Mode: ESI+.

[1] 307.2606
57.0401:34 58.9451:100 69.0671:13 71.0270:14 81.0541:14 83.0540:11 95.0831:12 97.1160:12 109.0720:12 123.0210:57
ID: Ion formula probably C18H36NaO2+. Another ion of the same compound would help confirm this. Much of the strong signal is not assigned to this ion. RT 20.5 min.

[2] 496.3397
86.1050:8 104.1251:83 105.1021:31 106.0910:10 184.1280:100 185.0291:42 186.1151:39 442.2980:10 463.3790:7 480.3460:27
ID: Ion formula probably C24H51NO7P+. This scan alone may not settle the call. Much of the strong signal is not assigned to this ion. RT 20.6 min.

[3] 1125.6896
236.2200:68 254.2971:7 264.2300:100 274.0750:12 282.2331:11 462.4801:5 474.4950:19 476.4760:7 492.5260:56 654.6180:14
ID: The ion is C55H101N2O21+. This scan alone may not settle the call. RT 20.6 min.

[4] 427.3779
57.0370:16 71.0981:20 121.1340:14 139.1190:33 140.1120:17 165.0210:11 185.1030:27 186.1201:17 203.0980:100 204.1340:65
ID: The ion is C26H51O4+. This scan alone may not settle the call. Much of the strong signal is not assigned to this ion. RT 20.6 min.

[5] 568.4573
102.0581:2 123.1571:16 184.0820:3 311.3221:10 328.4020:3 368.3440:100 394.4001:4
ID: Ion formula probably C33H62NO6+. This scan alone may not settle the call. Much of the strong signal is not assigned to this ion. RT 20.6 min.

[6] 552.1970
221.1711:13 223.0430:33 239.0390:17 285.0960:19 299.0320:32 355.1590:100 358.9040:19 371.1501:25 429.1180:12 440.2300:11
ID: Reads as siloxane background ion. This scan alone may not settle the call. RT 20.6 min.

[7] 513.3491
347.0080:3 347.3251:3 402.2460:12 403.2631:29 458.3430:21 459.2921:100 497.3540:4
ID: Ion formula probably C32H50O3P+. This scan alone may not settle the call. Much of the strong signal is not assigned to this ion. RT 20.6 min.

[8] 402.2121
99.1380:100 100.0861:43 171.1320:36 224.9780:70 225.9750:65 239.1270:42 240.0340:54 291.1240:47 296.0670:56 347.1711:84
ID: Reads as siloxane background ion. This scan alone may not settle the call. RT 20.6 min.

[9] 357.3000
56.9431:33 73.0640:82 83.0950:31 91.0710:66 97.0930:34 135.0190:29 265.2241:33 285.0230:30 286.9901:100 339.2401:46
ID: Ion formula probably C21H41O4+. Much of the strong signal is not assigned to this ion. RT 20.6 min.

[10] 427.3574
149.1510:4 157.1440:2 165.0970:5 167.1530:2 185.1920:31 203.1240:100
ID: Ion formula probably C29H47O2+. Another ion of the same compound would help confirm this. Much of the strong signal is not assigned to this ion. RT 20.6 min.

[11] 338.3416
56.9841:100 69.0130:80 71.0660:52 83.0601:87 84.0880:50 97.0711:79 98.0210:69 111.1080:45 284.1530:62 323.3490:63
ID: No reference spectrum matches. No formula scored well. RT 20.6 min.

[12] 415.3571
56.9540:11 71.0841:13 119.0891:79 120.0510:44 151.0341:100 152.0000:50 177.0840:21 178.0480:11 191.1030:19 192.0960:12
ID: The ion is C28H47O2+. This scan alone may not settle the call. Much of the strong signal is not assigned to this ion. RT 20.6 min.

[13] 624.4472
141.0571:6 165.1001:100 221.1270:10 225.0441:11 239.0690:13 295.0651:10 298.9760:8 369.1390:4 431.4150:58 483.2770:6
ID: The ion is C35H62NO8+. This scan alone may not settle the call. RT 20.6 min.
Fragment ions: 239.0690 = C15H11O3+

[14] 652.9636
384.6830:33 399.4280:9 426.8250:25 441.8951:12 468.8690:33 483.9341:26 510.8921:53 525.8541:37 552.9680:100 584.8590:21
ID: Reads as inorganic or metal-containing ion. RT 20.6 min.

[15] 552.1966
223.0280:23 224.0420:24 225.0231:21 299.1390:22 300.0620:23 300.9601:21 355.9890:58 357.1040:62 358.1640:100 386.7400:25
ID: Reads as siloxane background ion. This scan alone may not settle the call. RT 20.6 min.

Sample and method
Source: Homo sapiens
Acquired on: Orbitrap Eclipse
This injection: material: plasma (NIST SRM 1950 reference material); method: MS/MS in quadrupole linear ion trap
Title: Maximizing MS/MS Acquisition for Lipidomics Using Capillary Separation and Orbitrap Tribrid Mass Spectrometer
Tags: lipidomics, nanoLC, tribrid instrument
MassIVE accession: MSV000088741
